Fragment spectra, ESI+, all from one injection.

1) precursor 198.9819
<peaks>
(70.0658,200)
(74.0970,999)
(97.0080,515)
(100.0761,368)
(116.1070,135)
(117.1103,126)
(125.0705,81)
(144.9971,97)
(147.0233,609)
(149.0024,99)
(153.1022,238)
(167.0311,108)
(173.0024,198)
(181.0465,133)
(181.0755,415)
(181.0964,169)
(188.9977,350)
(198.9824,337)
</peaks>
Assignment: Unassigned. Observed at 0.3 min.

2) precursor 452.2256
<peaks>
(79.0220,41)
(81.0701,33)
(84.0814,839) "C5H10N+"
(110.0967,54) "C7H12N+"
(115.0236,26)
(123.1173,279) "C9H15+"
(133.0499,35)
(134.8601,25)
(166.1593,395) "C11H20N+"
(220.9431,84)
(242.1382,39)
(298.1620,36)
(298.2012,999)
(298.2357,27)
(308.7353,25)
(452.2249,73) "C21H35NNaO8+ precursor"
</peaks>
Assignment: Best ion formula, uncertain: C21H35NNaO8+. (p = 0.78). Observed at 0.3 min.

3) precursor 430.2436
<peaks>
(57.0706,13)
(67.0549,15)
(81.0704,113) "C6H9+"
(84.0813,90) "C5H10N+"
(87.0445,11)
(95.0860,19)
(99.0445,86) "C5H7O2+"
(102.0918,96) "C5H12NO+"
(115.0392,157) "C5H7O3+"
(123.1170,302) "C9H15+"
(133.0499,16)
(159.0652,314) "C7H11O4+"
(176.0917,50) "C7H14NO4+"
(216.1230,999) "C10H18NO4+"
(242.1386,49) "C12H20NO4+ (loss of C9H16O4)"
(298.2008,14)
(430.2434,120) "C21H36NO8+ precursor"
</peaks>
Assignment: [M+H]+ of C21H35NO8; a weak lead is COC(=O)CCC(=O)OCCN1C(C)(C)CC(OC(=O)CCC(=O)OC)CC1(C)C or something close to it. Likely class: Carboxylic acids and derivatives. (p = 0.53). Observed at 0.3 min.
Possible structures for C21H35NO8 [M+H]+ (probability): COC(=O)CCC(=O)OCCN1C(C)(C)CC(OC(=O)CCC(=O)OC)CC1(C)C, p=46%; not listed, p=54%

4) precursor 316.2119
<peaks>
(57.0706,19)
(62.0607,73) "C2H8NO+"
(67.0548,23)
(76.0763,56) "C3H10NO+"
(81.0704,139) "C6H9+"
(84.0813,81) "C5H10N+"
(85.0652,20)
(95.0860,23)
(102.0917,999) "C5H12NO+"
(115.0392,59) "C5H7O3+"
(116.1072,449) "C6H14NO+"
(123.1170,385) "C9H15+ (loss of C7H15NO5)"
(128.1071,47) "C7H14NO+ (loss of C9H16O4)"
(142.1227,19)
(159.0652,43) "C7H11O4+ (loss of C9H19NO)"
(176.0918,39)
(216.1230,152) "C10H18NO4+ (loss of C6H12O)"
(316.2115,361) "C16H30NO5+ precursor"
</peaks>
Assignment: [M+H]+ of C16H29NO5; a weak lead is COC(=O)CCC(=O)OCCN1C(C)(C)CC(O)CC1(C)C or something close to it. Likely class: Fatty Acyls. (p = 0.52). Observed at 0.3 min.
Possible structures for C16H29NO5 [M+H]+ (probability): COC(=O)CCC(=O)OCCN1C(C)(C)CC(O)CC1(C)C, p=32%; C=C(CC(=O)OC)OOCCN1C(C)(C)CC(O)CC1(C)C, p=6%; COC(=O)CCC(=O)OCCN1C(C)(C)CCC(O)C1(C)C, p=5%; COC(=O)CCC(=O)OC1CC(C)(C)N(CCO)C(C)(C)C1 (in silico), p=3%; not listed, p=54%

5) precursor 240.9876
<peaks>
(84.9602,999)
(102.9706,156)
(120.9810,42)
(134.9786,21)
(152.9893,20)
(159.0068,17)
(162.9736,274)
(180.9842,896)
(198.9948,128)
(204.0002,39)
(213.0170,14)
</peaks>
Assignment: Reads as inorganic or metal-containing ion. A better scan would help confirm this. (p = 0.78). Observed at 0.3 min.

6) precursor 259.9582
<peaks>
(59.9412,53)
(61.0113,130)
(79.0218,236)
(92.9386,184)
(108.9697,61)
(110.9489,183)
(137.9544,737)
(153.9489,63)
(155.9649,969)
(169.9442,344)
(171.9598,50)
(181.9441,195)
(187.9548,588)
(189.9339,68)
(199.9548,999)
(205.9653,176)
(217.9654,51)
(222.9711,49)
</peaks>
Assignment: Reads as inorganic or metal-containing ion. (p = 0.80). Observed at 0.3 min.

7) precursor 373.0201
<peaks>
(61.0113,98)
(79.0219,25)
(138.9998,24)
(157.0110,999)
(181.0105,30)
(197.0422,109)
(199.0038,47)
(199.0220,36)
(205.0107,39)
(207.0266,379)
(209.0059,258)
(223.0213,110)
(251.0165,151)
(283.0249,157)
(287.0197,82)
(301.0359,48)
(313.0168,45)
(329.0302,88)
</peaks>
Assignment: Tentative formulas, best first: C15H9ClF3N2O4+, score 0.25. Observed at 0.3 min.

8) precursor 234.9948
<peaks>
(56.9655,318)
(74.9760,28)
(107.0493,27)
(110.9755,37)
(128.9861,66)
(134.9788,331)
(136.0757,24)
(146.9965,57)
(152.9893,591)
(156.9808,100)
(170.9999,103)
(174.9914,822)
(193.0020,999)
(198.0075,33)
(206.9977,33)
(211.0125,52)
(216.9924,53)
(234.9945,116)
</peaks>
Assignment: Probably not a sample metabolite as such: calcium adduct ion, CaC6H11O5S+. (p = 0.67). Observed at 0.3 min.

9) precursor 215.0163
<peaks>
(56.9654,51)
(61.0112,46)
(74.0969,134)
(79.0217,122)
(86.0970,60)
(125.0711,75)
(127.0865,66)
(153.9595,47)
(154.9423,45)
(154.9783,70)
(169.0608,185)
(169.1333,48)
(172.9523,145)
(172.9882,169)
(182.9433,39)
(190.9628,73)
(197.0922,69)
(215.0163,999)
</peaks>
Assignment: Reads as inorganic or metal-containing ion. A better scan would help confirm this. (p = 0.78). Observed at 0.3 min.

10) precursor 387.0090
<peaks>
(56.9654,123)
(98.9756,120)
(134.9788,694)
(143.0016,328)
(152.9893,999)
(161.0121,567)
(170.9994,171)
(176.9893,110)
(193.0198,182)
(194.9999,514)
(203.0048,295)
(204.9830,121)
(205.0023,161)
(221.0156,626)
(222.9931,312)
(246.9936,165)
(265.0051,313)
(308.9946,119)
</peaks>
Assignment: Probably not a sample metabolite as such: calcium adduct ion, CaC16H13NO6S+. (p = 0.56). Observed at 0.3 min.

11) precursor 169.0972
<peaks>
(56.9654,25)
(70.0658,845) "C4H8N+ (loss of C4H5NO2)"
(72.0449,89) "C3H6NO+ (loss of C5H7NO)"
(79.0217,18)
(96.0809,32)
(98.0606,114) "C5H8NO+ (loss of C3H5NO)"
(108.0167,95)
(109.0151,158)
(119.0177,20)
(124.1121,39)
(125.0710,36) "C6H9N2O+ (loss of C2H4O)"
(125.1077,57) "C7H13N2+ (loss of CO2)"
(128.0230,28)
(131.0072,28)
(139.0164,62)
(141.1023,87) "C7H13N2O+ (loss of CO)"
(159.0073,34)
(169.0972,999) "C8H13N2O2+ precursor"
</peaks>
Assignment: Tentatively Cyclo(-Ala-Pro), CC1N=C(O)C2CCCN2C1=O (C8H12N2O2, [M+H]+). Likely class: Carboxylic acids and derivatives. (p = 0.67). Observed at 0.3 min.
Possible structures for C8H12N2O2 [M+H]+ (probability): Cyclo(-Ala-Pro), CC1N=C(O)C2CCCN2C1=O, p=67%; not listed, p=33%

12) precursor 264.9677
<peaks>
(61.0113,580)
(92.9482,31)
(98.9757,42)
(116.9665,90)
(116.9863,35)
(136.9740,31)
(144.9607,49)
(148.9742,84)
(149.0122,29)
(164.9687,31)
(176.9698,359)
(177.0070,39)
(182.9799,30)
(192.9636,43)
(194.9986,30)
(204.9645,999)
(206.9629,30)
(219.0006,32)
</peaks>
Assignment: Reads as inorganic or metal-containing ion. (p = 0.80). Observed at 0.3 min.

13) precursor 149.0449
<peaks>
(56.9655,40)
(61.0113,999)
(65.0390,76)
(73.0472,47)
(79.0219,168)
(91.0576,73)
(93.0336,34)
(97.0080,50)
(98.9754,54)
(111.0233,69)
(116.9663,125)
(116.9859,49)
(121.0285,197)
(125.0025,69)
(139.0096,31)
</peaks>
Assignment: Tentative formulas, best first: C6H13S2+, score 0.20. Observed at 0.3 min.

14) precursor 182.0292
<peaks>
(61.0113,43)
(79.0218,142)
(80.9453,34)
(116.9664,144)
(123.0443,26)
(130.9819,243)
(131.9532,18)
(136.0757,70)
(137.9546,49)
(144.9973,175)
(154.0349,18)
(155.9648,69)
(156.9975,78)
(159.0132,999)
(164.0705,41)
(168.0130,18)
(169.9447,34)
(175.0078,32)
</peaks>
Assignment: Reads as inorganic or metal-containing ion. A better scan would help confirm this. (p = 0.78). Observed at 0.3 min.

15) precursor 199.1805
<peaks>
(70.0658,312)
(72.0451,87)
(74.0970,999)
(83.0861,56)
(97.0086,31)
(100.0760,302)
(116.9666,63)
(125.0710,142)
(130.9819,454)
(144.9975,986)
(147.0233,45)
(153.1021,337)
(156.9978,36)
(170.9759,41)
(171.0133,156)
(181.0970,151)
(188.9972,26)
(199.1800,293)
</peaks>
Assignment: Ion C11H23N2O+, likely [M+H]+ of C11H22N2O; structure open. Some main peaks are unassigned, so the spectrum may be mixed. Observed at 0.3 min.

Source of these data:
Listed for the study as a whole: Botrytis cinerea, Bacillus subtilis
Mass spectrometer: Q Exactive HF
Method: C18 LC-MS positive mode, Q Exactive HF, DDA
Study: Botrytis-Bacillus - Interaction
Keywords: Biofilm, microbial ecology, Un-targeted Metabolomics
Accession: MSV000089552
